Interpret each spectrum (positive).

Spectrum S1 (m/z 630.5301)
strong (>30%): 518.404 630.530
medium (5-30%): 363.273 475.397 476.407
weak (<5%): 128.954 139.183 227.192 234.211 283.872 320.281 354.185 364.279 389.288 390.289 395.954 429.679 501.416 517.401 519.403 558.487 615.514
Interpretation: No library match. Ranked ion formulas (unconfirmed): C36H72NO7+ (59% of fragment height). Assuming C36H72NO7+: peaks explained: 558.487 C36H64NO3+, 518.404 C28H56NO7+, 501.416 C29H57O6+, 475.397 C27H55O6+, 389.288 C21H41O6+, 363.273 C19H39O6+. Retention time: 2007 s.

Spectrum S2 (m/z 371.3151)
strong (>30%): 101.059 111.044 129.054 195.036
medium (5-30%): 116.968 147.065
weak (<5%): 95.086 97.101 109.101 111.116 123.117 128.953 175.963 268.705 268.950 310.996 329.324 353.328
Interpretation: Likely Di(2-ethylhexyl) adipate, CCCCC(CC)COC(=O)CCCCC(=O)OCC(CC)CCCC (C22H42O4, [M+H]+). Likely class: Fatty Acyls. Estimated probability 0.78. Retention time: 2001 s.
Chance of each structure for C22H42O4 [M+H]+: 78% Di(2-ethylhexyl) adipate, CCCCC(CC)COC(=O)CCCCC(=O)OCC(CC)CCCC | 5% Dioctyl adipate, CCCCCCCCOC(=O)CCCCC(=O)OCCCCCCCC | 17% other
Fragment ions: 147.065 = C6H11O4+ | 129.054 = C6H9O3+ | 111.044 = C6H7O2+ | 101.059 = C5H9O2+

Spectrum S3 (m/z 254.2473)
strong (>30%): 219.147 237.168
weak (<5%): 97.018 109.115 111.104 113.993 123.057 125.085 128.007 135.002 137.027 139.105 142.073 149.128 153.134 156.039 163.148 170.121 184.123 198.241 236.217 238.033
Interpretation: Ion formula C16H32NO+; adduct and structure open. A better scan would help confirm this. Much of the strong signal is not assigned to this ion. Retention time: 1969 s.

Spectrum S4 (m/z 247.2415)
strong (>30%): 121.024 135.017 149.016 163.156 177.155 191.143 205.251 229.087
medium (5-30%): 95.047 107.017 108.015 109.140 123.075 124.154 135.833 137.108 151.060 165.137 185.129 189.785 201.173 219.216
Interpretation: Ion formula C18H31+; adduct and structure open. A better scan would help confirm this. Much of the strong signal is not assigned to this ion. Retention time: 1974 s.

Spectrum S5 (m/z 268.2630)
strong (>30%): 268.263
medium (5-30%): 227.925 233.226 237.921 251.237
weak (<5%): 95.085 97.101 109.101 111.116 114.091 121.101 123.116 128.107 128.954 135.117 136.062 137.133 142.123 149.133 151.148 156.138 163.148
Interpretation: A weak lead: FA 17:1 amide, C17H33NO, [M+H]+. Estimated probability 0.58. Retention time: 1971 s.
Fragment ions: 268.263 = C17H34NO+ (precursor) | 251.237 = C17H31O+ (loss of NH3) | 233.226 = C17H29+ (loss of H2O + NH3) | 156.138 = C9H18NO+ | 151.148 = C11H19+ | 142.123 = C8H16NO+ | 137.133 = C10H17+ | 135.117 = C10H15+ | 128.107 = C7H14NO+ | 123.116 = C9H15+ | 121.101 = C9H13+ | 114.091 = C6H12NO+ | 111.116 = C8H15+ | 109.101 = C8H13+ | 97.101 = C7H13+ | 95.085 = C7H11+

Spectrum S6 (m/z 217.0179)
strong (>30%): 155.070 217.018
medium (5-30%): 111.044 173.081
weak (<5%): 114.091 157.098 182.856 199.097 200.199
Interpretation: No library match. No confident formula. Retention time: 2006 s.

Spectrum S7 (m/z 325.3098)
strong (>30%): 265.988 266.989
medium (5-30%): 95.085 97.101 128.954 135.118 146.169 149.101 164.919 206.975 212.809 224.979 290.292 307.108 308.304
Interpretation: Ion formula C21H41O2+; adduct and structure open. A better scan would help confirm this. Retention time: 1961 s.

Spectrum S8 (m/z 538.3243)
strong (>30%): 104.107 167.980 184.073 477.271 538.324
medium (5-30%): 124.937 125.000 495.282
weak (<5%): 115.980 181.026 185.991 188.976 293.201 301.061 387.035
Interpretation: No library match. Ranked ion formulas (unconfirmed): C29H45N3NaO5+ (87% of fragment height). Fragments with one fitting formula: 104.107 C5H14NO+. Commonly read as 104.107 (choline), though other structures fit. Retention time: 1998 s.

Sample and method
Organism or sample type: Homo sapiens
Acquired on: LTQ Orbitrap Velos
Time: 3 hours
Treatment: MERS-CoV expressing RFP infection
Method: lipidomics, positive mode
Material: Calu-3 2B4 cells
Data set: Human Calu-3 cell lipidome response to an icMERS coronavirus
